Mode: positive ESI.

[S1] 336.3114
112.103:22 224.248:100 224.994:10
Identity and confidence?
Ion formula C19H38N5+; adduct and structure open. This scan alone may not settle the call. It comes off at 24.0 min.

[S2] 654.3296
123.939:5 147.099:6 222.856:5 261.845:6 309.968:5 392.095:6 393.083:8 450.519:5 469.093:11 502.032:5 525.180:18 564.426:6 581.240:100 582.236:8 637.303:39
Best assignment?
Tentative composition C33H54NO8P2+. Confidence 0.58. It comes off at 23.9 min.
Ranked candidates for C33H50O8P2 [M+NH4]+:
33% CC(C)(C)c1ccc(OP2(=O)OCC3(CO2)COP(=O)(Oc2ccc(C(C)(C)C)cc2C(C)(C)C)OC3)c(C(C)(C)C)c1
67% something else
Peak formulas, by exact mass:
309.968 = C11H6NO6P2+
525.180 = C25H35O8P2+
581.240 = C29H43O8P2+ loss of C4H11N
582.236 = C28H42NO8P2+ loss of C5H12
637.303 = C33H51O8P2+ loss of NH3

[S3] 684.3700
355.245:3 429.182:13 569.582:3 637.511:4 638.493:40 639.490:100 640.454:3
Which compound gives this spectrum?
Reads as siloxane background ion. This scan alone may not settle the call. Confidence 0.93. It comes off at 24.0 min.

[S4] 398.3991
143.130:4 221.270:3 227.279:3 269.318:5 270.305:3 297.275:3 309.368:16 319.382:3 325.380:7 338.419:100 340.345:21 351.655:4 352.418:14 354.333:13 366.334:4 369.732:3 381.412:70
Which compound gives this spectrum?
Tentative composition C25H52NO2+. This scan alone may not settle the call. Much of the strong signal is not assigned to this ion. It comes off at 24.7 min.

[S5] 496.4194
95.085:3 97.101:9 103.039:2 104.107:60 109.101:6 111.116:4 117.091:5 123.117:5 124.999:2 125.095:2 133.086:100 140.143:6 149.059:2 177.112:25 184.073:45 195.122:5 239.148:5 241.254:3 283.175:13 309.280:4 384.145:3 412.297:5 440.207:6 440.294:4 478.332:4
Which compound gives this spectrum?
Small ions: 140.143 C9H18N+, 123.117 C9H15+, 109.101 C8H13+, 104.107 C5H14NO+, 97.101 C7H13+. Ranked ion formulas (unconfirmed): C30H55N3NaO+ 0.25. It comes off at 24.5 min.

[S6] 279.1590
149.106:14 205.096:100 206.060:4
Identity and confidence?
Ion formula C16H23O4+; adduct and structure open. This scan alone may not settle the call. Much of the strong signal is not assigned to this ion. It comes off at 24.5 min.

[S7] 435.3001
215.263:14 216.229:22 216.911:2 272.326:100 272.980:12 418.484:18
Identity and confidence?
Ion formula C28H39N2O2+; adduct and structure open. This scan alone may not settle the call. Much of the strong signal is not assigned to this ion. It comes off at 24.2 min.

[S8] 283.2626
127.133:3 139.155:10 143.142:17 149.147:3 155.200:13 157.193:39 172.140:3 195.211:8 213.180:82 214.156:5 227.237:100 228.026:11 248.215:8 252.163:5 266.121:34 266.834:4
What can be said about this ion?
Ion formula C18H35O2+; adduct and structure open. Much of the strong signal is not assigned to this ion. It comes off at 24.2 min.

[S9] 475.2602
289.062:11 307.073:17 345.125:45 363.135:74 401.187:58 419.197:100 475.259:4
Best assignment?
Mass differences fit C4H8 to 419.197. Ranked ion formulas (unconfirmed): C27H40O5P+ 0.41. It comes off at 24.3 min.

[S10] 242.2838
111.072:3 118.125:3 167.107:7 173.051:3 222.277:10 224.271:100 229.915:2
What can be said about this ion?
Ion formula C16H36N+; adduct and structure open. It comes off at 24.5 min.

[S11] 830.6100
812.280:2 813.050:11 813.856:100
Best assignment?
Tentative composition C42H86NO14+. The selected precursor is its M+2 isotope peak. It comes off at 24.4 min.

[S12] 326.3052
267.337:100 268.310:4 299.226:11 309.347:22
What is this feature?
Ion formula C20H40NO2+; adduct and structure open. Much of the strong signal is not assigned to this ion. It comes off at 24.8 min.

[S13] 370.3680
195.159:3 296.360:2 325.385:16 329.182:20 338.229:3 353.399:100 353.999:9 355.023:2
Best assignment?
Tentative composition C23H48NO2+. This scan alone may not settle the call. Much of the strong signal is not assigned to this ion. It comes off at 24.6 min.

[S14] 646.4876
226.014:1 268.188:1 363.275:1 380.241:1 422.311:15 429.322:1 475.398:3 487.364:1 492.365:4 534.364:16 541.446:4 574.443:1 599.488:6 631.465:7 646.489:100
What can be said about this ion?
Ranked ion formulas (unconfirmed): C35H68NO9+ 0.32. It comes off at 24.6 min.

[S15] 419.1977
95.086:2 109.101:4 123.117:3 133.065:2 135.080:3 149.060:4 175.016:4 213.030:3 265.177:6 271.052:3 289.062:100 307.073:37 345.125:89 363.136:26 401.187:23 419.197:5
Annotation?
Tentative composition C23H32O5P+. Confidence 0.68. It comes off at 24.4 min.
Peak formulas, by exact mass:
109.101 = C8H13+
175.016 = C6H8O4P+
289.062 = C15H14O4P+
307.073 = C15H16O5P+
345.125 = C19H22O4P+ loss of C4H10O
363.136 = C19H24O5P+ loss of C4H8
401.187 = C23H30O4P+ loss of H2O
419.197 = C23H32O5P+ (precursor)

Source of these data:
Species: Homo sapiens
Acquired on: LTQ Orbitrap Velos
Preparation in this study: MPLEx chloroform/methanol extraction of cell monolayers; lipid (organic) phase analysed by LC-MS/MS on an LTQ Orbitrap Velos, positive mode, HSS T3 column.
Sample metadata: material: primary human airway epithelial cells; method: lipidomics LC-MS/MS positive mode, HSS T3 column, LTQ Orbitrap Velos; treatment: icMERS-CoV infection; time: 36 h
Title: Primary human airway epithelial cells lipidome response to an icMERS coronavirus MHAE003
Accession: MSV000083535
